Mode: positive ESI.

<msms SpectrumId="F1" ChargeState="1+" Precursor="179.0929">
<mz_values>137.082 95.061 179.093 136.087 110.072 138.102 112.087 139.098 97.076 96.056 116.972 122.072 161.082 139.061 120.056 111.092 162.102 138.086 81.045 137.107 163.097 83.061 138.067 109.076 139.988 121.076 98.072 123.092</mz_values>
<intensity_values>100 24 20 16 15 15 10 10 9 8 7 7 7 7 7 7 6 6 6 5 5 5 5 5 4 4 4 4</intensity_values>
<annotation>"C6H9N4+ (C2H2O lost)" "C5H7N2+ (C3H4N2O lost)" "precursor" "C7H10N3+ (HNCO lost)" "C5H8N3+ (C3H3NO lost)" "" "C5H10N3+ (C3HNO lost)" "" "C5H9N2+ (C3H2N2O lost)" "C4H6N3+ (C4H5NO lost)" "" "C6H8N3+ (C2H3NO lost)" "C8H9N4+ (H2O lost)" "C5H7N4O+ (C3H4 lost)" "C6H6N3+ (C2H5NO lost)" "C6H11N2+ (C2N2O lost)" "" "" "C4H5N2+ (C4H6N2O lost)" "" "" "C4H7N2+ (C4H4N2O lost)" "C6H8N3O+ (C2H3N lost)" "C6H9N2+ (C2H2N2O lost)" "" "" "" ""</annotation>
</msms>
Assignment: C8H11N4O+; most likely C8H10N4O as [M+H]+. No structure assigned. Observed at 6.4 min.

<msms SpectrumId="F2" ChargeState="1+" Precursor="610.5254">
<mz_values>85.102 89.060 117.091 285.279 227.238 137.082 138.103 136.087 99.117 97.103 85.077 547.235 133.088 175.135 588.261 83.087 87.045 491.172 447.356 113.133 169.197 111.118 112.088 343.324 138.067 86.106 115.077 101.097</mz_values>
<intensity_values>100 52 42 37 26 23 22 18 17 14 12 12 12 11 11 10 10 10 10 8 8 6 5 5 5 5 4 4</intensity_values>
<annotation>"C6H13+" "" "C6H13O2+" "C18H37O2+" "C15H31O+" "C5H13O4+" "" "" "C7H15+" "" "" "" "" "C12H17N+•" "" "" "" "" "" "C8H17+" "" "" "" "" "" "" "" ""</annotation>
</msms>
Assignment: C33H72NO8+; most likely C33H68O8 as [M+NH4]+. No structure assigned. Likely class: Organooxygen compounds. This scan alone may not settle the call. Observed at 6.4 min.
Chance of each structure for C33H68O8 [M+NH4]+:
- CCCCCCCCCCCCOCC(C)OCC(C)OCC(C)OCC(C)OCC(C)OCC(C)OCC(C)O (in silico) (16%)
- not listed (84%)

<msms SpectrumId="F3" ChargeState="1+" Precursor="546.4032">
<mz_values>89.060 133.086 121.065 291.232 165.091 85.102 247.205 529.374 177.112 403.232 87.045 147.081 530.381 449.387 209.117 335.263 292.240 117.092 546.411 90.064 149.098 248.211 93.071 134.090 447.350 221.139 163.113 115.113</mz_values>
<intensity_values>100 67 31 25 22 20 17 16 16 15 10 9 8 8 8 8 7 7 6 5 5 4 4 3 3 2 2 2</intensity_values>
<annotation>"" "" "C8H9O+" "C19H31O2+" "C10H13O2+" "C6H13+" "" "C29H53O8+ (NH3 lost)" "" "" "C4H7O2+" "C10H11O+" "" "" "C12H17O3+" "" "" "" "" "" "" "" "" "" "" "" "" ""</annotation>
</msms>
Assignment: Tentatively CCCCCCCCCc1ccc(OCCOCCOCCOCCOCCOCCOCCO)cc1 or a related isomer (C29H52O8, [M+NH4]+). Likely class: Benzene and substituted derivatives. Observed at 6.4 min.
Chance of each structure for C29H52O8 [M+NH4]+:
- CCCCCCCCCc1ccc(OCCOCCOCCOCCOCCOCCOCCO)cc1 (22%)
- CCCCCCC(C)(C)c1ccc(OCCOCCOCCOCCOCCOCCOCCO)cc1 (18%)
- not listed (60%)

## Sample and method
Listed for the study as a whole: Homo sapiens, environmental samples
MS platform: Orbitrap (Q-Exactive)
Study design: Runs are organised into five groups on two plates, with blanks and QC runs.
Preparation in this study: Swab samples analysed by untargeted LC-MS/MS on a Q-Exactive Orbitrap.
Material: swab
Repository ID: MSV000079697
